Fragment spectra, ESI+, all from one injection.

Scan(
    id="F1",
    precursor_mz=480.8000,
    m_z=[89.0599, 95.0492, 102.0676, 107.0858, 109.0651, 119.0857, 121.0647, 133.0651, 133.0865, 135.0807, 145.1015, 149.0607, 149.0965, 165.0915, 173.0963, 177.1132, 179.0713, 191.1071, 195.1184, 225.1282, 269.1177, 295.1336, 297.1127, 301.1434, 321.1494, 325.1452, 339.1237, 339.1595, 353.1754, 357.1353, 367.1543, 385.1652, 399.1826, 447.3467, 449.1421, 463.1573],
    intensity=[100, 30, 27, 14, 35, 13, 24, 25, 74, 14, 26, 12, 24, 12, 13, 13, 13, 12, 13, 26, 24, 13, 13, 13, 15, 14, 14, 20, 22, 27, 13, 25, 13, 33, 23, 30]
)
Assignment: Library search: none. Formula: undetermined. Low-mass fragments fit 165.0915 C10H13O2+, 149.0965 C10H13O+, 145.1015 C11H13+, 135.0807 C9H11O+, 133.0865 C6H13O3+, 121.0647 C8H9O+, 119.0857 C9H11+, 109.0651 C7H9O+, 107.0858 C8H11+, 95.0492 C6H7O+, 89.0599 C4H9O2+. Possible markers: 133.0865 (polyethylene glycol unit), 89.0599 (polyethylene glycol unit). Eluted at 5.5 min.

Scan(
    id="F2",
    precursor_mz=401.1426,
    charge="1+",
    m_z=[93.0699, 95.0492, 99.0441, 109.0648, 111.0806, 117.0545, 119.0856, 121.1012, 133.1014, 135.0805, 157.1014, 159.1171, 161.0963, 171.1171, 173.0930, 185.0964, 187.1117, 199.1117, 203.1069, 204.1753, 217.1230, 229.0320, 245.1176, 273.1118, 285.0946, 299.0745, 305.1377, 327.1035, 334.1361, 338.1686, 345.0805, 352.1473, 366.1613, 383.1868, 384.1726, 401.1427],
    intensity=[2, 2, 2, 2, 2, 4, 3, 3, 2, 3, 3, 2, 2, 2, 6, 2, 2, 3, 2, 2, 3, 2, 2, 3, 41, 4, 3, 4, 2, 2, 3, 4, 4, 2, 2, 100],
    ann=["C7H9+", "C6H7O+", "C5H7O2+", "C7H9O+", "C7H11O+", "C5H9O3+", "C9H11+", "C9H13+", "C10H13+", "C9H11O+", "C12H13+", "C12H15+", "C11H13O+", "C13H15+", "C10H14NaO+", "C13H13O+", "C13H15O+", "C14H15O+", "C13H15O2+", "", "C14H17O2+", "C7H10NaO7+", "C15H17O3+", "", "C11H18NaO7+", "C11H16NaO8+", "", "", "", "", "C12H18NaO10+ (loss of C4H8)", "", "", "", "", "C16H26NaO10+ precursor"]
)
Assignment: C16H26NaO10+; most likely C16H26O10 as [M+Na]+. No structure assigned. This ion alone may not settle the call. Confidence 0.84. Eluted at 6.8 min.

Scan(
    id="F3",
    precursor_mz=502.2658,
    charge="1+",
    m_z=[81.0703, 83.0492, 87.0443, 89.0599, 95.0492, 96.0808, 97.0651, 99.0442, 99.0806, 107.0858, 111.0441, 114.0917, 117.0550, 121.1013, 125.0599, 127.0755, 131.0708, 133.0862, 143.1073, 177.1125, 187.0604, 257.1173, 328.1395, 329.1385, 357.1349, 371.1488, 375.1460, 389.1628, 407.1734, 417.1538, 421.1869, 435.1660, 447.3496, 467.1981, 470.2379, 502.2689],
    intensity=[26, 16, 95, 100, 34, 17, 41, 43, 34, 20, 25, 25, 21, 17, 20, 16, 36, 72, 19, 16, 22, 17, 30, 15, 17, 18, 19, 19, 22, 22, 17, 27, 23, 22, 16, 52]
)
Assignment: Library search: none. Candidate ion formulas, none certain: C24H40NO10+ 0.59. Assuming C24H40NO10+: fragments: 470.2379 C23H36NO9+, 421.1869 C22H29O8+, 371.1488 C21H23O6+, 328.1395 C15H22NO7+, 257.1173 C16H17O3+, 187.0604 C8H11O5+, 177.1125 C8H17O4+, 143.1073 C8H15O2+, 133.0862 C6H13O3+, 131.0708 C6H11O3+, 127.0755 C7H11O2+, 125.0599 C7H9O2+, 121.1013 C9H13+, 117.0550 C5H9O3+, 111.0441 C6H7O2+, 107.0858 C8H11+, 99.0806 C6H11O+, 99.0442 C5H7O2+, 97.0651 C6H9O+, 95.0492 C6H7O+, 89.0599 C4H9O2+, 87.0443 C4H7O2+, 83.0492 C5H7O+, 81.0703 C6H9+. Eluted at 6.1 min.

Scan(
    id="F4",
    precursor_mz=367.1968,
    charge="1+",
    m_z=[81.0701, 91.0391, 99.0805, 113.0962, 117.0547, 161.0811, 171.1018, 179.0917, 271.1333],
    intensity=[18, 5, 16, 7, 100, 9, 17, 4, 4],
    ann=["C6H9+", "C3H7O3+", "C6H11O+", "C7H13O+", "C5H9O3+", "C7H13O4+", "C9H15O3+", "C7H15O5+", ""]
)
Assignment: C16H31O9+; most likely C16H30O9 as [M+H]+. No structure assigned. Confidence 0.80. Eluted at 6.4 min.

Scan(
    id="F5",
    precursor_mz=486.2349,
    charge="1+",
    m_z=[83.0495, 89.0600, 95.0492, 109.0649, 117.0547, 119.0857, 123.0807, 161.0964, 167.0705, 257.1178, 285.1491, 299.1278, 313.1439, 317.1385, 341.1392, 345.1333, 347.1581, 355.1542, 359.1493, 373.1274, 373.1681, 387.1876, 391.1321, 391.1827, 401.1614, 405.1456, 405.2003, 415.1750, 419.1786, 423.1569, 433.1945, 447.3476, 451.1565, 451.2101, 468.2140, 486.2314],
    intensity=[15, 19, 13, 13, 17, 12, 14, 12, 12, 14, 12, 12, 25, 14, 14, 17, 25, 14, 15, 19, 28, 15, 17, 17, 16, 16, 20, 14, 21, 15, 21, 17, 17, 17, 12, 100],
    ann=["C5H7O+", "C4H9O2+", "C6H7O+", "C7H9O+", "C5H9O3+", "C9H11+", "C8H11O+", "C11H13O+", "C9H11O3+", "C16H17O3+", "", "", "", "", "C20H21O5+", "", "C15H25NO8+•", "C21H23O5+", "C20H23O6+", "C20H21O7+", "", "C18H29NO8+•", "", "C17H29NO9+•", "C22H25O7+ (loss of CH11NO3)", "", "C18H31NO9+•", "C23H27O7+ (loss of H9NO3)", "C18H29NO10+•", "", "C19H31NO10+•", "", "", "", "", "C23H36NO10+ precursor"]
)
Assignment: Ion formula C23H36NO10+; adduct and structure open. Confidence 0.99. Eluted at 6.0 min.

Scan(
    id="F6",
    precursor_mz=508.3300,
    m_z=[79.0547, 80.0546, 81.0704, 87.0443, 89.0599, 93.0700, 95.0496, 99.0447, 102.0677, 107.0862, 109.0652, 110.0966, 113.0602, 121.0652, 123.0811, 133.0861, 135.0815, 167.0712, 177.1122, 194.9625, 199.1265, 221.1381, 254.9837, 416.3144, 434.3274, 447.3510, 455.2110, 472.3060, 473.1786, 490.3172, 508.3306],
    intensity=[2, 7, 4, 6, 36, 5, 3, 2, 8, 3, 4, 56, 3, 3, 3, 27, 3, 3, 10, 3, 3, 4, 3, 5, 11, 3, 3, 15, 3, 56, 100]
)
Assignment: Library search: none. Formula: undetermined. Low-mass fragments fit 133.0861 C6H13O3+, 123.0811 C8H11O+, 110.0966 C7H12N+, 109.0652 C7H9O+, 93.0700 C7H9+, 89.0599 C4H9O2+, 87.0443 C4H7O2+, 81.0704 C6H9+. Possible markers: 133.0861 (polyethylene glycol unit), 89.0599 (polyethylene glycol unit). Eluted at 6.3 min.

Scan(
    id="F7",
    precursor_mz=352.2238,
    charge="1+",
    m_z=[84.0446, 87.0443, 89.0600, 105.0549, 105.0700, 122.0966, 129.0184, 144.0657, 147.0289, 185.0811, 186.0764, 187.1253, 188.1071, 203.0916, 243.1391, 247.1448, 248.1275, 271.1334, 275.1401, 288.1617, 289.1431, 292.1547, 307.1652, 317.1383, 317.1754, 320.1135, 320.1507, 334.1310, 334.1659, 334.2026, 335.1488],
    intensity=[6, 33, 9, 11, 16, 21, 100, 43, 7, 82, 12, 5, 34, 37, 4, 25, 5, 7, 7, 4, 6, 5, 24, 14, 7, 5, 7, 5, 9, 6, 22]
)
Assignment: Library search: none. Candidate ion formulas, none certain: C18H30N3O4+ 0.32. Losses from the precursor: C2H7N to 307.1652. Low-mass fragments fit 147.0289 C5H7O5+, 144.0657 C6H10NO3+, 129.0184 C5H5O4+, 122.0966 C8H12N+, 105.0700 C8H9+, 105.0549 C4H9O3+, 89.0600 C4H9O2+, 87.0443 C4H7O2+, 84.0446 C4H6NO+. Eluted at 5.6 min.

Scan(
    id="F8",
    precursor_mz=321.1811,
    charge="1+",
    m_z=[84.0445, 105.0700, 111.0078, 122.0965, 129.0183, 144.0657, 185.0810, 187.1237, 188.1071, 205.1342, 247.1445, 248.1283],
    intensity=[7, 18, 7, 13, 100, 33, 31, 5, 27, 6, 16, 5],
    ann=["C4H6NO+", "C8H9+", "C5H3O3+", "C8H12N+", "C5H5O4+", "C6H10NO3+", "C9H13O4+", "C12H15N2+", "C12H14NO+", "C12H17N2O+", "C14H19N2O2+ (loss of C3H6O2)", "C14H18NO3+ (loss of C3H7NO)"]
)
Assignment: Tentative composition C17H25N2O4+. This ion alone may not settle the call. Confidence 0.77. Eluted at 6.2 min.

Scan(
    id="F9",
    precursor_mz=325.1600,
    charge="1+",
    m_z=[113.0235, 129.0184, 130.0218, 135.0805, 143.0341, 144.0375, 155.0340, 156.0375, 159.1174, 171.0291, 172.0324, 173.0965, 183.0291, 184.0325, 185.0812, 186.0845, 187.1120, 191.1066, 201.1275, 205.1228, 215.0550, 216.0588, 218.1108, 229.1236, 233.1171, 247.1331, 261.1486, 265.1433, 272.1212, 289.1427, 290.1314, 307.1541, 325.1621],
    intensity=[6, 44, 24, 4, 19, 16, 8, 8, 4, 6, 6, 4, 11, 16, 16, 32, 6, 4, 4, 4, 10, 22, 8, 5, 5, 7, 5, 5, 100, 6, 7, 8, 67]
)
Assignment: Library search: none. Formula: undetermined. Low-mass fragments fit 113.0235 C5H5O3+. Eluted at 5.8 min.

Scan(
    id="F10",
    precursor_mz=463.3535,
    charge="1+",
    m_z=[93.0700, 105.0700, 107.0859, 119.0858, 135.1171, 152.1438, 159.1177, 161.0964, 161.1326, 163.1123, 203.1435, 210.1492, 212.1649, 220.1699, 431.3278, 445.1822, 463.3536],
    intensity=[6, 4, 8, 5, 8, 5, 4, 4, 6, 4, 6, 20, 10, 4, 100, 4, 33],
    ann=["C7H9+", "C8H9+", "C8H11+", "C9H11+", "C10H15+", "C10H18N+", "C12H15+", "C11H13O+", "C12H17+", "C11H15O+", "C14H19O+", "C12H20NO2+", "C12H22NO2+", "C14H22NO+", "C26H43N2O3+ (loss of CH4O)", "", "C27H47N2O4+ precursor"]
)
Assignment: C27H47N2O4+; most likely C27H46N2O4 as [M+H]+. No structure assigned. Confidence 0.89. Eluted at 6.6 min.

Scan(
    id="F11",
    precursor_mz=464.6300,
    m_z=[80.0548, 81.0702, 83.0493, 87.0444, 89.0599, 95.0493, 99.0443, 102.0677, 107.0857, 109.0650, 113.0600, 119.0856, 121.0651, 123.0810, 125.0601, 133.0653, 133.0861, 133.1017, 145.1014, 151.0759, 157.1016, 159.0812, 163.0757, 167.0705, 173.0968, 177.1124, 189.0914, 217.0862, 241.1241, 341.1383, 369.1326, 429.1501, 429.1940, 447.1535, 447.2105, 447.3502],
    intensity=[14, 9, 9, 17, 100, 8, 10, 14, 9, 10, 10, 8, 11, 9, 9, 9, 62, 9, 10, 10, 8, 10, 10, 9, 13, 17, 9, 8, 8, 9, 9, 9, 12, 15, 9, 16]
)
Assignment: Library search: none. Formula: undetermined. Low-mass fragments fit 157.1016 C12H13+, 151.0759 C9H11O2+, 145.1014 C11H13+, 133.1017 C10H13+, 133.0861 C6H13O3+, 125.0601 C7H9O2+, 123.0810 C8H11O+, 121.0651 C8H9O+, 119.0856 C9H11+, 113.0600 C6H9O2+, 109.0650 C7H9O+, 107.0857 C8H11+, 99.0443 C5H7O2+, 95.0493 C6H7O+, 89.0599 C4H9O2+, 87.0444 C4H7O2+, 83.0493 C5H7O+, 81.0702 C6H9+. Possible markers: 133.0861 (polyethylene glycol unit), 89.0599 (polyethylene glycol unit). Eluted at 6.1 min.

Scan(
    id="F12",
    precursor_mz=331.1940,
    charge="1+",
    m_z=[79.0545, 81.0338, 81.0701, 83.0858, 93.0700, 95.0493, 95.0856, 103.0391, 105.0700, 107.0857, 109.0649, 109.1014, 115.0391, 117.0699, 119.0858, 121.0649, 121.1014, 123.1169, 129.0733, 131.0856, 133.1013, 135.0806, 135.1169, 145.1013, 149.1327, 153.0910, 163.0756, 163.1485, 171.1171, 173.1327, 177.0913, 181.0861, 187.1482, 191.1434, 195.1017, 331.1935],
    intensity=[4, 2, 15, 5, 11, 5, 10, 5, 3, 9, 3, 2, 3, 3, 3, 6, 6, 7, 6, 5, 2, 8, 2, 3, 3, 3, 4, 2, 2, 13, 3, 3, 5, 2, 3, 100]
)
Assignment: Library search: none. Candidate ion formulas, none certain: C17H31O4S+ 0.68. If right, neutral C17H30O4S, [M+H]+. Assuming C17H31O4S+: assigned ions: 195.1017 C11H15O3+, 191.1434 C13H19O+, 187.1482 C14H19+, 181.0861 C10H13O3+, 177.0913 C11H13O2+, 173.1327 C13H17+, 171.1171 C13H15+, 163.1485 C12H19+, 163.0756 C10H11O2+, 153.0910 C9H13O2+, 149.1327 C11H17+, 145.1013 C11H13+, 135.1169 C10H15+, 135.0806 C9H11O+, 133.1013 C10H13+, 131.0856 C10H11+, 129.0733 C7H13S+, 123.1169 C9H15+, 121.1014 C9H13+, 121.0649 C8H9O+, 119.0858 C9H11+, 117.0699 C9H9+, 115.0391 C5H7O3+, 109.1014 C8H13+, 109.0649 C7H9O+, 107.0857 C8H11+, 105.0700 C8H9+, 103.0391 C4H7O3+, 95.0856 C7H11+, 95.0493 C6H7O+, 93.0700 C7H9+, 83.0858 C6H11+, 81.0701 C6H9+, 81.0338 C5H5O+, 79.0545 C6H7+. Eluted at 5.4 min.

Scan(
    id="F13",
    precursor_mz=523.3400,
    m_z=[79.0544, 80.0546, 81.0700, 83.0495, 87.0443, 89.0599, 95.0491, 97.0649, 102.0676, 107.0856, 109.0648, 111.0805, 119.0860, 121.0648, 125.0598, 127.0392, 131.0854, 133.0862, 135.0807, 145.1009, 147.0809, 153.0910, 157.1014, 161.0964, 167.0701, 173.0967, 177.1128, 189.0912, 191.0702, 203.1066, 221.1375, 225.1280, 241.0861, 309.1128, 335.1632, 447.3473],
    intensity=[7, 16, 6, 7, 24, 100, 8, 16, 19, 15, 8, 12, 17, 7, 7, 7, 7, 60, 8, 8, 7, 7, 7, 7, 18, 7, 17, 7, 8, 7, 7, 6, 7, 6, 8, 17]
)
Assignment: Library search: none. Formula: undetermined. Low-mass fragments fit 157.1014 C12H13+, 145.1009 C11H13+, 135.0807 C9H11O+, 133.0862 C6H13O3+, 131.0854 C10H11+, 127.0392 C6H7O3+, 125.0598 C7H9O2+, 121.0648 C8H9O+, 119.0860 C9H11+, 111.0805 C7H11O+, 109.0648 C7H9O+, 107.0856 C8H11+, 97.0649 C6H9O+, 95.0491 C6H7O+, 89.0599 C4H9O2+, 87.0443 C4H7O2+, 83.0495 C5H7O+, 81.0700 C6H9+, 79.0544 C6H7+. Possible markers: 133.0862 (polyethylene glycol unit), 89.0599 (polyethylene glycol unit). Eluted at 6.3 min.

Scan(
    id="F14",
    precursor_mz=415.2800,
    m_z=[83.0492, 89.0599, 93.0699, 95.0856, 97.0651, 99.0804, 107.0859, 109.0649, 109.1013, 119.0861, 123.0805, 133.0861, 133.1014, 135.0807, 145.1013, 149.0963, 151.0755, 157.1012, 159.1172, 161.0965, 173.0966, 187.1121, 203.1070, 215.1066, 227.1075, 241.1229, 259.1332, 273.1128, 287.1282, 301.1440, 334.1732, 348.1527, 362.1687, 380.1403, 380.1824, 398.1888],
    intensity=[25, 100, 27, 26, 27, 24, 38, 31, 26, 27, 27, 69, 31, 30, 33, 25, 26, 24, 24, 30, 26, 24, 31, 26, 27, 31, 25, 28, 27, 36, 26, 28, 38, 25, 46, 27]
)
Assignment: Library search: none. Formula: undetermined. Low-mass fragments fit 159.1172 C12H15+, 157.1012 C12H13+, 149.0963 C10H13O+, 145.1013 C11H13+, 135.0807 C9H11O+, 133.1014 C10H13+, 133.0861 C6H13O3+, 123.0805 C8H11O+, 119.0861 C9H11+, 109.1013 C8H13+, 109.0649 C7H9O+, 107.0859 C8H11+, 99.0804 C6H11O+, 97.0651 C6H9O+, 95.0856 C7H11+, 93.0699 C7H9+, 89.0599 C4H9O2+, 83.0492 C5H7O+. Possible markers: 133.0861 (polyethylene glycol unit), 89.0599 (polyethylene glycol unit). Eluted at 6.0 min.

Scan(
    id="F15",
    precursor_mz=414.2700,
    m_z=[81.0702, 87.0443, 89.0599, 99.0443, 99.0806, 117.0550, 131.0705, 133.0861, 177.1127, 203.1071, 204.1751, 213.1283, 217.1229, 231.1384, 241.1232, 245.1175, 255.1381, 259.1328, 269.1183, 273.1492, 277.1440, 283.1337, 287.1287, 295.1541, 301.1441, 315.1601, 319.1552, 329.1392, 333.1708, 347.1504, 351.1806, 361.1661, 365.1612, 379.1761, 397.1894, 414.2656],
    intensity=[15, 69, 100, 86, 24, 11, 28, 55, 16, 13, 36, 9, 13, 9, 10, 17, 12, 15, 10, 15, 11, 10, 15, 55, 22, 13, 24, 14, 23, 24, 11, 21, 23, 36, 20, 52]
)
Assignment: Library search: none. Candidate ion formulas, none certain: C18H40NO9+ 0.27. Low-mass fragments fit 133.0861 C6H13O3+, 131.0705 C6H11O3+, 117.0550 C5H9O3+, 99.0806 C6H11O+, 99.0443 C5H7O2+, 89.0599 C4H9O2+, 87.0443 C4H7O2+, 81.0702 C6H9+. Possible markers: 133.0861 (polyethylene glycol unit), 89.0599 (polyethylene glycol unit). Eluted at 6.7 min.

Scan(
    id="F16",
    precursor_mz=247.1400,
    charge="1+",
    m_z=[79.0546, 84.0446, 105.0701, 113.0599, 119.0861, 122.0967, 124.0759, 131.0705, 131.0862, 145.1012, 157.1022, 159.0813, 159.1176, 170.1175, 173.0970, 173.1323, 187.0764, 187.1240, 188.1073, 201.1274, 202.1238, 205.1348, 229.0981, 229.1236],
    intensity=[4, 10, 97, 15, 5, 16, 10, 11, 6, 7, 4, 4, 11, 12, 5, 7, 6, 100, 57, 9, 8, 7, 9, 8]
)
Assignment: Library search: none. Formula: undetermined. Low-mass fragments fit 173.1323 C13H17+, 170.1175 C9H16NO2+, 124.0759 C7H10NO+, 122.0967 C8H12N+, 113.0599 C6H9O2+, 105.0701 C8H9+, 84.0446 C4H6NO+. Eluted at 5.6 min.

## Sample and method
Source given for the study: environmental samples
Acquired on: Q Exactive
Preparation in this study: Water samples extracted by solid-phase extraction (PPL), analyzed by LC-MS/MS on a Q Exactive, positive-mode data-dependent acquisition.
Extract: solid-phase extraction (PPL)
Material: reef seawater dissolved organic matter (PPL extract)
Setting: coral reef, Moorea
Title: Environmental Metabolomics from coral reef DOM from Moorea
